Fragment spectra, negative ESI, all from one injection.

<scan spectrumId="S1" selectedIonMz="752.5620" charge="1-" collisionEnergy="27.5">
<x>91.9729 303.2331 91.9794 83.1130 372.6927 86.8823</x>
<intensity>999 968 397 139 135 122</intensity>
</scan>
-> Tentative composition C43H79NO7P-. Much of the strong signal is not assigned to this ion. It comes off at 784 s.

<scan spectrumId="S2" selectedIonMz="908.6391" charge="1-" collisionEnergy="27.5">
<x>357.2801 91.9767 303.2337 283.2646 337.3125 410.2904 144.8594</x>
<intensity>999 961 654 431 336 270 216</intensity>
<annotation>"C24H37O2-" "" "C20H31O2-" "C18H35O2-" "C22H41O2-" "C23H40NO5-" ""</annotation>
</scan>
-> Probably PC 42:5, C50H90NO8P, as [M+HCOO]-. (p = 0.79). It comes off at 785 s.

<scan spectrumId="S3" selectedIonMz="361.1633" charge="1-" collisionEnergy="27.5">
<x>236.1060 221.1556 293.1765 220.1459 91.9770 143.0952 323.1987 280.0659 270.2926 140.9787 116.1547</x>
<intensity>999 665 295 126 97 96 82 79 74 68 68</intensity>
<annotation>"" "C14H21O2-" "" "" "" "" "" "" "" "" ""</annotation>
</scan>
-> Tentative composition C18H26NaO6-. Another ion of the same compound would help confirm this. (p = 0.72). It comes off at 785 s.

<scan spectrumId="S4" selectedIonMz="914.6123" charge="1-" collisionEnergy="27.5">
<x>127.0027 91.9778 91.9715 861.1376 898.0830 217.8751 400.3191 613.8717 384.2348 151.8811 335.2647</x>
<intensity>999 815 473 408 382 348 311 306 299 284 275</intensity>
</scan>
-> Tentative composition C47H90NNaO12P-. Another ion of the same compound would help confirm this. Much of the strong signal is not assigned to this ion. It comes off at 788 s.

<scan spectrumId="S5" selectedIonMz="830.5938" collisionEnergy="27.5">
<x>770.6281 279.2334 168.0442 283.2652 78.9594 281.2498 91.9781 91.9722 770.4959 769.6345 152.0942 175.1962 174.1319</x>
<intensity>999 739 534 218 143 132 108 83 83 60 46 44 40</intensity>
<annotation>"" "C18H31O2-" "C4H11NO4P-" "C18H35O2-" "O3P-" "C18H33O2-" "" "" "" "" "C5H14NO4-" "" ""</annotation>
</scan>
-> Composition C45H85NO10P-; not identified further. Likely class: Glycerophospholipids. (p = 0.98) The spectrum may be mixed. It comes off at 791 s.

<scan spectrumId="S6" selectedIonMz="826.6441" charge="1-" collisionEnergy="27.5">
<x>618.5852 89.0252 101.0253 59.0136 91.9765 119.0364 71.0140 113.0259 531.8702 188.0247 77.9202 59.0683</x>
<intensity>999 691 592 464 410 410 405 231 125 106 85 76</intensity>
<annotation>"C40H76NO3-" "C3H5O3-" "C4H5O3-" "C2H3O2-" "" "C4H7O4-" "C3H3O2-" "C5H5O3-" "" "" "" ""</annotation>
</scan>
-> Tentative composition C47H88NO10-. Another ion of the same compound would help confirm this. (p = 0.82). It comes off at 797 s.

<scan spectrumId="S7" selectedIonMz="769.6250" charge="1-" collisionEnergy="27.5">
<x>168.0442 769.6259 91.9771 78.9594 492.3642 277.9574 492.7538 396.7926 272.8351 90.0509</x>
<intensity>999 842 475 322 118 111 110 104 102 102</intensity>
<annotation>"C4H11NO4P-" "precursor" "" "O3P-" "" "" "" "" "" ""</annotation>
</scan>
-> Tentatively the lipid SM 39:2;O2 (C44H87N2O6P, [M-H]-). (p = 0.62). It comes off at 797 s.

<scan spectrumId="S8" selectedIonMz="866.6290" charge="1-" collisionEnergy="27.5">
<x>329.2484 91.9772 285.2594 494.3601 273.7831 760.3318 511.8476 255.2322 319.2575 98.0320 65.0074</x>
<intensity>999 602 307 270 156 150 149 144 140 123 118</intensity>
<annotation>"C22H33O2-" "" "C21H33-" "C25H53NO6P-" "" "" "" "C16H31O2-" "" "" ""</annotation>
</scan>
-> Probably PC O-40:5, C48H88NO7P, as [M+HCOO]-. (p = 0.74). It comes off at 798 s.

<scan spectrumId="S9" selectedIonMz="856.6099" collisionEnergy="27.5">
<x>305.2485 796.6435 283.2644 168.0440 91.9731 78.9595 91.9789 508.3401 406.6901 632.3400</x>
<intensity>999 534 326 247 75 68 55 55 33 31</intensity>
<annotation>"C20H33O2-" "" "C18H35O2-" "C4H11NO4P-" "" "O3P-" "" "C25H51NO7P-" "" ""</annotation>
</scan>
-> Probably PC 38:3, C46H86NO8P, as [M+HCOO]-. (p = 0.83). It comes off at 801 s.

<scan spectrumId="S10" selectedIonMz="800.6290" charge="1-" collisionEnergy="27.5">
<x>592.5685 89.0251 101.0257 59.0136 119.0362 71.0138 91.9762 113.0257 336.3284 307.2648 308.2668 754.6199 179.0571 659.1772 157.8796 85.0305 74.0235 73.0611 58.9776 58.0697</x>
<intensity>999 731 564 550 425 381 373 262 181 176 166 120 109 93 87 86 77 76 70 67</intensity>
<annotation>"C38H74NO3-" "C3H5O3-" "C4H5O3-" "C2H3O2-" "C4H7O4-" "C3H3O2-" "" "C5H5O3-" "C22H42NO-" "C20H35O2-" "" "C44H84NO8-" "C6H11O6-" "" "" "C4H5O2-" "" "" "" ""</annotation>
</scan>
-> Tentative composition C45H86NO10-. (p = 0.62). It comes off at 803 s.

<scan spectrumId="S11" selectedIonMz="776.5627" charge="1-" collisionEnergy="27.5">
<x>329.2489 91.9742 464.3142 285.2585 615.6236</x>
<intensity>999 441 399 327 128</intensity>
<annotation>"C22H33O2-" "" "C23H47NO6P-" "C21H33-" ""</annotation>
</scan>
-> C45H79NO7P-; most likely C45H80NO7P as [M-H]-. No structure assigned. Likely class: Glycerophospholipids. (p = 0.88). It comes off at 804 s.

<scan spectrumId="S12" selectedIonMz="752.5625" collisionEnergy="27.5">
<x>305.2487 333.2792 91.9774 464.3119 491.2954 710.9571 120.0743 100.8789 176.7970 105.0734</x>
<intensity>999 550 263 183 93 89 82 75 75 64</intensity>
<annotation>"C20H33O2-" "C22H37O2-" "" "" "" "" "" "" "" ""</annotation>
</scan>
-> C43H79NO7P-; most likely C43H80NO7P as [M-H]-. No structure assigned. A better scan would help confirm this. (p = 0.90). It comes off at 807 s.

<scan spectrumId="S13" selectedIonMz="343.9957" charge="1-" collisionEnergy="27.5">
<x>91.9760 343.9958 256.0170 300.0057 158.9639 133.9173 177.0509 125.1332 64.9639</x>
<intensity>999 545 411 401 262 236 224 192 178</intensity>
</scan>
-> Losses from the precursor: CO2 to 300.0057. By mass alone: 125.1332 C9H17-. Tentative formulas, best first: C7H11N3O9PS- 0.11. It comes off at 807 s.

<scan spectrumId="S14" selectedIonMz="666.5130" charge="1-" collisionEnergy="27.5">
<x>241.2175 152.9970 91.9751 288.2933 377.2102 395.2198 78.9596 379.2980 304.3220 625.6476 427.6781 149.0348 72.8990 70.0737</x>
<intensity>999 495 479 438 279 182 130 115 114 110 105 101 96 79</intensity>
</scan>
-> Tentative formulas, best first: C35H73NO8P- 0.27. It comes off at 816 s.

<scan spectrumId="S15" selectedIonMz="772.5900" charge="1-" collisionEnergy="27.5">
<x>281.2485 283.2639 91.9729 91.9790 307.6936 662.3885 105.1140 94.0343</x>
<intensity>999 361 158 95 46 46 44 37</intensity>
<annotation>"C18H33O2-" "C18H35O2-" "" "" "" "" "" ""</annotation>
</scan>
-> Probably PE 38:1, C43H84NO8P, as [M-H]-. A better scan would help confirm this. (p = 0.85). It comes off at 818 s.

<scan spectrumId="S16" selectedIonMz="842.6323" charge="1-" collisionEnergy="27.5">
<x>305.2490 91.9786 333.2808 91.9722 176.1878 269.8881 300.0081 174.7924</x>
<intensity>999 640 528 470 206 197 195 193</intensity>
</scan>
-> Tentative composition C48H89ClNO8-. Another ion of the same compound would help confirm this. It comes off at 818 s.

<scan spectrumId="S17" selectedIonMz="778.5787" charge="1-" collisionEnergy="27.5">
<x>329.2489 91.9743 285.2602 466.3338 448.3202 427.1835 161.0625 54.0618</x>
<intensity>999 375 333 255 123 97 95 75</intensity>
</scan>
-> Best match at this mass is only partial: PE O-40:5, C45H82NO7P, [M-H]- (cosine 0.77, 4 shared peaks). It comes off at 826 s.

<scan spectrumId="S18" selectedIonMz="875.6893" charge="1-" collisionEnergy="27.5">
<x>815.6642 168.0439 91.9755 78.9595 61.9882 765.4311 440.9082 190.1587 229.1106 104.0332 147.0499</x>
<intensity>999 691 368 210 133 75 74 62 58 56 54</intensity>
<annotation>"C46H92N2O7P-" "C4H11NO4P-" "" "O3P-" "" "" "" "" "" "" ""</annotation>
</scan>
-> Tentative composition C48H96N2O9P-. A better scan would help confirm this. (p = 0.83). It comes off at 826 s.

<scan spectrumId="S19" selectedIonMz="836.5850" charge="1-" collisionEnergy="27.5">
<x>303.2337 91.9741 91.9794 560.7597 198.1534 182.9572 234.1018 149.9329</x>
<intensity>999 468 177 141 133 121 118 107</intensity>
<annotation>"C20H31O2-" "" "" "" "" "" "" ""</annotation>
</scan>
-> C47H83NO9P-; most likely C46H82NO7P as [M+HCOO]-. No structure assigned. Likely class: Glycerophospholipids. (p = 0.79). It comes off at 826 s.

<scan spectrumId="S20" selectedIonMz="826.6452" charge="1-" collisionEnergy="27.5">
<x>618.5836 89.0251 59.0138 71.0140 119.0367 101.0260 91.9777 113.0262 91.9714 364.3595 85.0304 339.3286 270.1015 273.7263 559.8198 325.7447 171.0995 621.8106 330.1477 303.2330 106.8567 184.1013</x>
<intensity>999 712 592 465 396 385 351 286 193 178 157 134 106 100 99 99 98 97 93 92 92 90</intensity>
<annotation>"C40H76NO3-" "C3H5O3-" "C2H3O2-" "C3H3O2-" "C4H7O4-" "C4H5O3-" "" "" "" "C24H46NO-" "C4H5O2-" "C22H43O2-" "C12H16NO6-" "" "" "" "" "" "" "C20H31O2-" "" ""</annotation>
</scan>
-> Tentative composition C47H88NO10-. Another ion of the same compound would help confirm this. (p = 0.87). It comes off at 832 s.

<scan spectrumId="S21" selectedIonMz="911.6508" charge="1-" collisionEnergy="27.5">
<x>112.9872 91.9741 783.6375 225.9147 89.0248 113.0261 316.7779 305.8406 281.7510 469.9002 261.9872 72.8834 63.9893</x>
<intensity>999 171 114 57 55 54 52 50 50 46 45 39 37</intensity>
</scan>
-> Tentative composition C48H93N2NaO10P-. Another ion of the same compound would help confirm this. (p = 0.76). It comes off at 832 s.

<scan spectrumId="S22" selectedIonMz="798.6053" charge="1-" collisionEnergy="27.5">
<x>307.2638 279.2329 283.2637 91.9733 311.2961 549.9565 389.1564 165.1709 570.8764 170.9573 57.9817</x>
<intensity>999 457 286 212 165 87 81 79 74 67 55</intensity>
<annotation>"C20H35O2-" "C18H31O2-" "C18H35O2-" "" "C20H39O2-" "" "" "" "" "" ""</annotation>
</scan>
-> C45H85NO8P-; most likely C45H86NO8P as [M-H]-. No structure assigned. A better scan would help confirm this. (p = 0.91). It comes off at 832 s.
Structure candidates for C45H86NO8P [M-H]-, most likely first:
CCCCCC=CCC=CCCCCCCCCCC(=O)OCC(COP(=O)(O)OCCN(C)C)OC(=O)CCCCCCCCCCCCCCCCC 0.24
CCCCCC=CCC=CCCCCCCCCCC(=O)OC(COC(=O)CCCCCCCCCCCCCCCCC)COP(=O)(O)OCCN(C)C 0.18
not listed 0.58

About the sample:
Species: Mus musculus
Acquired on: Thermo Q Exactive Orbitrap
Sample: medium: linoleic acid-enriched diet; material: blood plasma; treatment: vehicle; chromatography: Reversed phase; Thermo Acclaim C30 (150 x 2.1mm,3um); diet: LA; sample source: Plasma
Dataset: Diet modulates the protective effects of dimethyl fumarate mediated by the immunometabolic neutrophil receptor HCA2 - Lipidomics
